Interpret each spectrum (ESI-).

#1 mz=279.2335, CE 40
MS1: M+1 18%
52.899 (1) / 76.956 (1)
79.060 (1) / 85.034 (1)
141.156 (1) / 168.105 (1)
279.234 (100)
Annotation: Tentative composition C18H31O2-. This scan alone may not settle the call. Eluted at 12.7 min.

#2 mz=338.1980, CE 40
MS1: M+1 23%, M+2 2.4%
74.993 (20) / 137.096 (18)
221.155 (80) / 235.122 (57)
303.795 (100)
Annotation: Tentative composition C18H28NO5-. Eluted at 12.8 min.

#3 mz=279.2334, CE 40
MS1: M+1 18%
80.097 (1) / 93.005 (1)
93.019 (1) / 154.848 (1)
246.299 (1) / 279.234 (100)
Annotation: Tentative composition C18H31O2-. Eluted at 12.8 min.

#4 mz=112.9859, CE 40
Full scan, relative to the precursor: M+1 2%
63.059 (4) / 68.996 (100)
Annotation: Likely formula C2HF3O2 ([M-H]-, ion C2F3O2-). This scan alone may not settle the call. (p = 0.91). Eluted at 12.8 min.
Candidates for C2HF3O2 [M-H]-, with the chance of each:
  Trifluoroacetic acid, O=C(O)C(F)(F)F, p=42%
  2,2-difluoro-2-hydroxyacetyl fluoride, O=C(F)C(O)(F)F, p=17%
  something else, p=41%
Assigned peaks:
  68.996: CF3-

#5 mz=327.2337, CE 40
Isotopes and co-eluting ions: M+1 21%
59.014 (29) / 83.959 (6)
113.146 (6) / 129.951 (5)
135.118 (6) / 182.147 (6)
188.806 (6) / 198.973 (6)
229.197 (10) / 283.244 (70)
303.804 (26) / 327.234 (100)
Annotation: Likely formula C22H32O2 ([M-H]-, ion C22H31O2-). This scan alone may not settle the call. (p = 0.73). Eluted at 12.8 min.
Assigned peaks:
  327.234: C22H31O2- precursor
  283.244: C21H31-
  229.197: C17H25-
  135.118: C10H15-
  59.014: C2H3O2-

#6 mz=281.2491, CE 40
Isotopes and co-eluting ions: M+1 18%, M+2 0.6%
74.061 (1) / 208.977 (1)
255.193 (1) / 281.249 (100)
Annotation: Tentative composition C18H33O2-. Eluted at 12.8 min.

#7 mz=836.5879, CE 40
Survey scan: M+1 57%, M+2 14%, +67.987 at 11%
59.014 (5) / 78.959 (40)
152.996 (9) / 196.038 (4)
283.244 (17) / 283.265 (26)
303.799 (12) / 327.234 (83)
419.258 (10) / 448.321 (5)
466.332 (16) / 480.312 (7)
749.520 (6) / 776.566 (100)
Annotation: Composition C47H83NO9P-; not identified further. (p = 0.99). Eluted at 12.8 min.
Assigned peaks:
  749.520: C43H74O8P-
  480.312: C23H47NO7P-
  283.265: C18H35O2-
  283.244: C21H31-
  196.038: C5H11NO5P-
  152.996: C3H6O5P-
  78.959: O3P-
  59.014: C2H3O2-

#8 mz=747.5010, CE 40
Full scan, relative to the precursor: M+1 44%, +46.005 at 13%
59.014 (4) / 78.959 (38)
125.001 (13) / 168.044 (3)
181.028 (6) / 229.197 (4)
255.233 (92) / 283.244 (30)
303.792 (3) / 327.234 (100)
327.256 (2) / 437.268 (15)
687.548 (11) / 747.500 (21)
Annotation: Likely formula C43H73O8P ([M-H]-, ion C43H72O8P-). (p = 0.97). Eluted at 12.9 min.
Candidates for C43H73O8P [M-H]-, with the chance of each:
  CCC=CCC=CCC=CCC=CCC=CCC=CCCC(=O)OC(COC(=O)CCCCCCCCCCCCCCC)COP(=O)(O)OCC, p=30%
  CCC=CCC=CCC=CCC=CCC=CCCCC(=O)OC(COC(=O)CCCCCCCC=CCCCCCCCC)COP(=O)(O)OCC, p=12%
  CCC=CCC=CCC=CCC=CCC=CCC=CCCC(=O)OCC(COP(=O)(O)OCC)OC(=O)CCCCCCCCCCCCCCC (in silico), p=4%
  something else, p=54%
Assigned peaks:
  747.500: C43H72O8P- precursor
  283.244: C21H31-
  255.233: C16H31O2-
  229.197: C17H25-
  181.028: C5H10O5P-
  125.001: C2H6O4P-
  78.959: O3P-
  59.014: C2H3O2-

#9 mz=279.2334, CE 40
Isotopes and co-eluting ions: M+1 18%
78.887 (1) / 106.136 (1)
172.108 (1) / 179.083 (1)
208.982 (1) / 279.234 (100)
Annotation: Tentative composition C18H31O2-. Possibly formed in the source. Eluted at 12.9 min.

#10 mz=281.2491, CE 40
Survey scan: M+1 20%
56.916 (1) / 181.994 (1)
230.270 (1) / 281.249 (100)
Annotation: Tentative composition C18H33O2-. Eluted at 12.9 min.

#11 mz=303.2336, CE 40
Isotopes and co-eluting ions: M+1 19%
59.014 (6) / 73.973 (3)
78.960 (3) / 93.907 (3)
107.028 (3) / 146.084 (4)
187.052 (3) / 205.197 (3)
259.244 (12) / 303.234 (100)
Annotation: Likely formula C20H32O2 ([M-H]-, ion C20H31O2-). Class: Fatty Acyls. (p = 0.94). Eluted at 12.9 min.
Assigned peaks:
  303.234: C20H31O2- precursor
  259.244: C19H31-
  205.197: C15H25-
  59.014: C2H3O2-

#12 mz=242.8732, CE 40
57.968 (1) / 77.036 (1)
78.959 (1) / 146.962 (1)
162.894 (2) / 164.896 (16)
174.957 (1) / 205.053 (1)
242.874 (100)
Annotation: Likely inorganic or metal-containing ion. (p = 0.80). Eluted at 12.9 min.

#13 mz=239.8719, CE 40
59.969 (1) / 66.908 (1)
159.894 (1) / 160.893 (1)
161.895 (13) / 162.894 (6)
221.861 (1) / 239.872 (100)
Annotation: Likely inorganic or metal-containing ion. (p = 0.80). Eluted at 12.9 min.

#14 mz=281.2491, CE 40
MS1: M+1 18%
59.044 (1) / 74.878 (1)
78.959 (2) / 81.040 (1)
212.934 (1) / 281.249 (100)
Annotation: Tentative composition C18H33O2-. Eluted at 12.9 min.

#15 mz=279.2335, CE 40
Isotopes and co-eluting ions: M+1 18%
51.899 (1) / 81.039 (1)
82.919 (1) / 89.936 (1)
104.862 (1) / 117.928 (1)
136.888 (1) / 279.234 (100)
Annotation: Tentative composition C18H31O2-. Eluted at 12.9 min.

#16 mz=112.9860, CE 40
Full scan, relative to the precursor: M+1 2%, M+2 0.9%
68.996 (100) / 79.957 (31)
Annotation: Likely formula C2HF3O2 ([M-H]-, ion C2F3O2-). Class: Carboxylic acids and derivatives. (p = 0.76). Eluted at 12.9 min.
Candidates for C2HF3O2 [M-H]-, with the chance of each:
  Trifluoroacetic acid, O=C(O)C(F)(F)F, p=47%
  2,2-difluoro-2-hydroxyacetyl fluoride, O=C(F)C(O)(F)F, p=5%
  3,3,4-trifluorodioxetane, FC1OOC1(F)F, p=4%
  something else, p=44%
Assigned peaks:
  68.996: CF3-

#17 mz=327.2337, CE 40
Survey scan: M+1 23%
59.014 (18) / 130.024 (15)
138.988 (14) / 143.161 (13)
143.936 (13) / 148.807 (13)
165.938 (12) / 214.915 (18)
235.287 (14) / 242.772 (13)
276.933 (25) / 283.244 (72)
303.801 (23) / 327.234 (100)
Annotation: Likely formula C22H32O2 ([M-H]-, ion C22H31O2-). Eluted at 12.9 min.

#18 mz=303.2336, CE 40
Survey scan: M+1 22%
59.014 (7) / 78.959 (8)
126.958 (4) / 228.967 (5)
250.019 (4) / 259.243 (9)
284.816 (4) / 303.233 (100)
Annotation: Likely formula C20H32O2 ([M-H]-, ion C20H31O2-). Eluted at 13.0 min.

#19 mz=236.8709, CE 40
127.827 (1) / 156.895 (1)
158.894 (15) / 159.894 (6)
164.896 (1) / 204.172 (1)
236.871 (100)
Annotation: Likely inorganic or metal-containing ion. (p = 0.80). Eluted at 13.0 min.

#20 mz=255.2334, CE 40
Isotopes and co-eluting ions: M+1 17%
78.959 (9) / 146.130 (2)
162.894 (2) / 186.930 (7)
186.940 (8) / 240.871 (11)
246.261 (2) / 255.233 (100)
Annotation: Tentative composition C16H31O2-. Eluted at 13.0 min.

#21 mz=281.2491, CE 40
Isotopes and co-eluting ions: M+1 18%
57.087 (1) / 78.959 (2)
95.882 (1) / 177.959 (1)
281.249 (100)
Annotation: Tentative composition C18H33O2-. Eluted at 13.0 min.

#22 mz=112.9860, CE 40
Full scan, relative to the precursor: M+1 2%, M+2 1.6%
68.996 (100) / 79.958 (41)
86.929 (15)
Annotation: Tentatively Trifluoroacetic acid, O=C(O)C(F)(F)F (C2HF3O2, [M-H]-). Class: Carboxylic acids and derivatives. (p = 0.53). Eluted at 13.0 min.
Candidates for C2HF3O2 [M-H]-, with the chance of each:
  Trifluoroacetic acid, O=C(O)C(F)(F)F, p=53%
  2,2-difluoro-2-hydroxyacetyl fluoride, O=C(F)C(O)(F)F, p=9%
  3,3,4-trifluorodioxetane, FC1OOC1(F)F, p=5%
  something else, p=33%
Assigned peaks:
  68.996: CF3-

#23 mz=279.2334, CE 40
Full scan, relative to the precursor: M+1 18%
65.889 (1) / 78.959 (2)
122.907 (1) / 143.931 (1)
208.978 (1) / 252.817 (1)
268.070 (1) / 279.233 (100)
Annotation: Tentative composition C18H31O2-. This scan alone may not settle the call. Eluted at 13.0 min.

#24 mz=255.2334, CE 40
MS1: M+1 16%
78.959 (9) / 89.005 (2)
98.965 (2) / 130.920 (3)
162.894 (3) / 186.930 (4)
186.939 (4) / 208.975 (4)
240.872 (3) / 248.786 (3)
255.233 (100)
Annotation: Tentative composition C16H31O2-. Eluted at 13.0 min.

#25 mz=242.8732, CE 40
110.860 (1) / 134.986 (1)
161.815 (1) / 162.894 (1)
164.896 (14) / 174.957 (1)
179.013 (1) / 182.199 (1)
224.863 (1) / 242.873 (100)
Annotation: Likely inorganic or metal-containing ion. (p = 0.80). Eluted at 13.0 min.

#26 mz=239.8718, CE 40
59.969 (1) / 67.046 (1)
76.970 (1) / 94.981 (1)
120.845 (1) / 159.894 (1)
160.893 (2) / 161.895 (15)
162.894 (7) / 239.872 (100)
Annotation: Likely inorganic or metal-containing ion. (p = 0.80). Eluted at 13.0 min.

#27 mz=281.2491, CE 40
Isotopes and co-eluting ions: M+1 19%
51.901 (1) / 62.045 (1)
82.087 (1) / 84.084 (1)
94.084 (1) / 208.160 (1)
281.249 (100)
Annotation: Tentative composition C18H33O2-. This scan alone may not settle the call. Eluted at 13.1 min.

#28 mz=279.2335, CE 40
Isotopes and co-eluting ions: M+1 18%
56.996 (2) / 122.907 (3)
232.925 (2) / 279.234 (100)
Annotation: Tentative composition C18H31O2-. Eluted at 13.1 min.

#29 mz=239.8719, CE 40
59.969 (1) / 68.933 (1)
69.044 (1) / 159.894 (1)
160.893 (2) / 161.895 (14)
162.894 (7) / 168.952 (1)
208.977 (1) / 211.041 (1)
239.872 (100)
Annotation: Likely inorganic or metal-containing ion. (p = 0.80). Eluted at 13.1 min.

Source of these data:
Organism: Homo sapiens
MS platform: Thermo Q Exactive HF-X Orbitrap
Preparation in this study: Cells extracted with methanol:acetonitrile:water (2:2:1), dried, reconstituted in 50% methanol; UPLC BEH C18, positive and negative ESI, Q Exactive HF-X, full scan 70-1050 m/z with data-dependent MS/MS.
This injection: material: monocytes (cultured cells); method: reversed phase C18, negative mode; treatment: beta-glucan plus physiologic carbon sources; chromatography: Reversed phase; ACQUITY UPLC BEH C18 (100 x 2.1mm,1.7um); sample source: Cultured cells
Data set: Lactate activates trained immunity by fueling the tricarboxylic acid cycle and regulating histone lactylation
